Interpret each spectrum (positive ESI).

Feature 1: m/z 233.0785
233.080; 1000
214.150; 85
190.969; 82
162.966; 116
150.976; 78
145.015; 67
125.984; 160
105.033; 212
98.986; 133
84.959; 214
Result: Ion formula probably C11H14NaO4+. Another ion of the same compound would help confirm this. RT = 139 s

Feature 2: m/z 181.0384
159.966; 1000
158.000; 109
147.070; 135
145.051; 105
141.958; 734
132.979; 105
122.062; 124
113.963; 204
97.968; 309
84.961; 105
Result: Reads as inorganic or metal-containing ion. RT = 84 s

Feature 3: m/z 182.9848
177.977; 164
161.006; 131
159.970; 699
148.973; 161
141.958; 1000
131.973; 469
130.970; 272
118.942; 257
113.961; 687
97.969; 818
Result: Reads as inorganic or metal-containing ion. This scan alone may not settle the call. RT = 144 s

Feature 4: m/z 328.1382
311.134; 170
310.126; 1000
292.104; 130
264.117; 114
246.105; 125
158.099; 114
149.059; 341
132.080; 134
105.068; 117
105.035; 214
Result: Ion formula probably C19H22NO2S+. RT = 78 s.
Possible structures for C19H21NO2S [M+H]+ (probability): 0.44 CN1CCC(C2(O)c3ccccc3CC(=O)c3sccc32)CC1 | 0.56 not listed
Peak formulas, by exact mass: 132.080: C9H10N+ | 149.059: C9H9O2+ | 158.099: C8H16NS+ | 246.105: C15H18OS+• | 264.117: C15H20O2S+• | 310.126: C19H20NOS+ loss of H2O | 311.134: C19H21NOS+•

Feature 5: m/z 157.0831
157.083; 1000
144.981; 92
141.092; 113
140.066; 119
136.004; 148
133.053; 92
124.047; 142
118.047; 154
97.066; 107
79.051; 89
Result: Ion formula probably C6H14NaO3+. This scan alone may not settle the call. RT = 148 s

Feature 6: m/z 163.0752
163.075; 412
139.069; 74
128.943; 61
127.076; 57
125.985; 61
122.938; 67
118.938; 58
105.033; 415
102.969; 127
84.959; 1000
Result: Composition C10H11O2+; not identified further. Possibly formed in the source. Much of the strong signal is not assigned to this ion. RT = 122 s

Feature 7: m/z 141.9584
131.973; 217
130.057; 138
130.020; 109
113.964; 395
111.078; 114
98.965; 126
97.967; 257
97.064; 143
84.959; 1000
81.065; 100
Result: Reads as inorganic or metal-containing ion. RT = 103 s

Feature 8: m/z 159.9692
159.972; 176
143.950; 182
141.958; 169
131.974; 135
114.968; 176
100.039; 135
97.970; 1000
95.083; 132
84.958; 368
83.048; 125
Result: Ion formula probably C4H2NO4S+. This scan alone may not settle the call. RT = 101 s

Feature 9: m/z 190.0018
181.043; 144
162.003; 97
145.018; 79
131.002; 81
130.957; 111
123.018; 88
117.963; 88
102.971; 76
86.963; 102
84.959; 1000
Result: Low-mass fragments fit 123.018 C5H3N2O2+. RT = 119 s

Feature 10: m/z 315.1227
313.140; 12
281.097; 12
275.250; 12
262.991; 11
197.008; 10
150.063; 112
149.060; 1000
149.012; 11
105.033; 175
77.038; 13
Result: [M+H]+ of C18H18O5, probably Diethylene glycol dibenzoate, O=C(OCCOCCOC(=O)c1ccccc1)c1ccccc1. RT = 134 s.
Possible structures for C18H18O5 [M+H]+ (probability): 0.84 Diethylene glycol dibenzoate, O=C(OCCOCCOC(=O)c1ccccc1)c1ccccc1 | 0.16 not listed
Peak formulas, by exact mass: 105.033: C7H5O+ benzoyl | 149.060: C9H9O2+ (*CCOC(=O)c1ccccc1)

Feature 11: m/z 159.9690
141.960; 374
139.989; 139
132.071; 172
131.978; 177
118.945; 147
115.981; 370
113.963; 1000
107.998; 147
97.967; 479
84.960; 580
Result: Ion formula probably C4H2NO4S+. This scan alone may not settle the call. RT = 134 s

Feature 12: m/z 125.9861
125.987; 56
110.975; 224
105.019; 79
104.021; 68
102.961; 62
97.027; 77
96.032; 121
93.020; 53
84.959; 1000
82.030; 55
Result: Reads as inorganic or metal-containing ion. This scan alone may not settle the call. RT = 109 s

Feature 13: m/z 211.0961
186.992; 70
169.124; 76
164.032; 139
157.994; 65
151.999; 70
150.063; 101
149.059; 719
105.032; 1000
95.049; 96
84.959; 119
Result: Composition C11H15O4+; not identified further. This scan alone may not settle the call. Much of the strong signal is not assigned to this ion. RT = 110 s

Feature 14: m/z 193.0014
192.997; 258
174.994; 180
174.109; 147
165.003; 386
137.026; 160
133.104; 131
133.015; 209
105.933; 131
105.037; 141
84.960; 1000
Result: Not annotated. RT = 85 s

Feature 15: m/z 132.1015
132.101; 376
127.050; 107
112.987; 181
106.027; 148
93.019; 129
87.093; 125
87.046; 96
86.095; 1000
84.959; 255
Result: Composition C6H14NO2+; not identified further. This scan alone may not settle the call. RT = 131 s

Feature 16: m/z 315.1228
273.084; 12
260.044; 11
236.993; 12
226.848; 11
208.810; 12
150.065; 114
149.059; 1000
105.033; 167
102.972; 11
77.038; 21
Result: [M+H]+ of C18H18O5, probably Diethylene glycol dibenzoate, O=C(OCCOCCOC(=O)c1ccccc1)c1ccccc1. RT = 102 s.
Possible structures for C18H18O5 [M+H]+ (probability): 0.84 Diethylene glycol dibenzoate, O=C(OCCOCCOC(=O)c1ccccc1)c1ccccc1 | 0.16 not listed
Peak formulas, by exact mass: 105.033: C7H5O+ benzoyl | 149.059: C9H9O2+ (*CCOC(=O)c1ccccc1)

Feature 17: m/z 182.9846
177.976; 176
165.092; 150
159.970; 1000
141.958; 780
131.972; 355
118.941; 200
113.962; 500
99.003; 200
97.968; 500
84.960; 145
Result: Reads as inorganic or metal-containing ion. This scan alone may not settle the call. RT = 118 s

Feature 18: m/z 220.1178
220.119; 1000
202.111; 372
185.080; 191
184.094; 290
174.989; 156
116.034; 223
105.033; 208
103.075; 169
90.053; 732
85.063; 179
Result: Composition C9H18NO5+; not identified further. RT = 148 s

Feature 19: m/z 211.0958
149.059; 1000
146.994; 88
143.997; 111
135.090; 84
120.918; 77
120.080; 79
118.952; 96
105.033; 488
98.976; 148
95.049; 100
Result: C11H15O4+; most likely C11H14O4 as [M+H]+. No structure assigned. This scan alone may not settle the call. RT = 140 s.
Possible structures for C11H14O4 [M+H]+ (probability): 0.28 2-(2-Hydroxyethoxy)ethyl benzoate, O=C(OCCOCCO)c1ccccc1 | 0.04 2-(methoxymethoxy)ethyl benzoate, COCOCCOC(=O)c1ccccc1 | 0.68 not listed
Peak formulas, by exact mass: 95.049: C6H7O+ | 105.033: C7H5O+ | 149.059: C9H9O2+ loss of C2H6O2

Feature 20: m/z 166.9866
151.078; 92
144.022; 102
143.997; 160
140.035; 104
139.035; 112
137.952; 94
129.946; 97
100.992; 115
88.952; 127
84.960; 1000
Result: Reads as inorganic or metal-containing ion. This scan alone may not settle the call. RT = 100 s

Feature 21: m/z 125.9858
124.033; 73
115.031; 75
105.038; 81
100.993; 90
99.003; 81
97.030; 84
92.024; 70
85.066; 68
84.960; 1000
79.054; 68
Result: Reads as inorganic or metal-containing ion. RT = 144 s

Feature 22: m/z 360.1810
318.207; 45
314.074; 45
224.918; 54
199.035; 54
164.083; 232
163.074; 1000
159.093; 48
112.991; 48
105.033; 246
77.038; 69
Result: Composition C20H26NO5+; not identified further. This scan alone may not settle the call. RT = 86 s.
Peak formulas, by exact mass: 77.038: C6H5+ | 105.033: C7H5O+ | 163.074: C10H11O2+ | 164.083: C10H12O2+•

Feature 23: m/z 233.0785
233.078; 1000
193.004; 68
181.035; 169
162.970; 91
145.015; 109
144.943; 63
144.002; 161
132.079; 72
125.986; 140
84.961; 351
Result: Composition C11H14NaO4+; not identified further. Another ion of the same compound would help confirm this. RT = 107 s

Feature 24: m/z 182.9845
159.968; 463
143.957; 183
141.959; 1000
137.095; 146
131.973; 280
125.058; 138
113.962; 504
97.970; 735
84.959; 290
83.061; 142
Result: Reads as inorganic or metal-containing ion. This scan alone may not settle the call. RT = 87 s

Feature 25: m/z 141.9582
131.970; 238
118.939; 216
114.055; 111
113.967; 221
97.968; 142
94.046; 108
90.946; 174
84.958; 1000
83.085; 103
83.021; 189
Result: Reads as inorganic or metal-containing ion. RT = 136 s

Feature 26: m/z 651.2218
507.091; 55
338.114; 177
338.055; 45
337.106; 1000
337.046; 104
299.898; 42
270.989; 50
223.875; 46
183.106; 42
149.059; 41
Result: Ion formula probably C36H36NaO10+. This scan alone may not settle the call. RT = 138 s.
Peak formulas, by exact mass: 149.059: C9H9O2+ | 337.106: C20H17O5+ | 338.114: C20H18O5+•

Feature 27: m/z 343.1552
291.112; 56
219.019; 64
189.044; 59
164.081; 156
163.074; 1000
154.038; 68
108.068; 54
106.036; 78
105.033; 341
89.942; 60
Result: Composition C20H23O5+; not identified further. This scan alone may not settle the call. Much of the strong signal is not assigned to this ion. RT = 116 s

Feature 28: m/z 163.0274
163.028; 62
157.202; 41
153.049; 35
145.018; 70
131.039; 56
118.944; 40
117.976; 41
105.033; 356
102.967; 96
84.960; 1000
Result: Reads as inorganic or metal-containing ion. RT = 130 s

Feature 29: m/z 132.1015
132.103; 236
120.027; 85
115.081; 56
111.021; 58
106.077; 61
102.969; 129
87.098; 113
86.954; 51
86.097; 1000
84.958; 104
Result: [M+H]+ of C6H13NO2; a weak lead is Leucine, CC(C)CC(N)C(=O)O or something close to it. Class: Carboxylic acids and derivatives. This scan alone may not settle the call. RT = 97 s.
Possible structures for C6H13NO2 [M+H]+ (probability): 0.57 Leucine, CC(C)CC(N)C(=O)O | 0.05 Isoleucine, CCC(C)C(N)C(=O)O | 0.38 not listed
Peak formulas, by exact mass: 86.097: C5H12N+ loss of CH2O2 | 132.103: precursor

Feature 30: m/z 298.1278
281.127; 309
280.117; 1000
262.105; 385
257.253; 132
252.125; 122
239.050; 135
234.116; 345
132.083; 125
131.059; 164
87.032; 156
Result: Ion formula probably C14H20NO6+. RT = 89 s

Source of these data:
Source: Homo sapiens
Instrument: maXis
Study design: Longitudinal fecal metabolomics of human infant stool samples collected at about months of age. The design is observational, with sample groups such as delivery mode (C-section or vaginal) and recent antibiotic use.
Preparation in this study: Stool extracted with ethanol/methanol, diluted 2x, injected in 50% MeOH. Bruker maXis Impact, C18 reversed-phase UHPLC, positive-mode LC-MS/MS.
Sample metadata: material: stool; clinical group: vaginal birth; treatment: antibiotic use within <1 month; extract: 90% EtOH
Dataset: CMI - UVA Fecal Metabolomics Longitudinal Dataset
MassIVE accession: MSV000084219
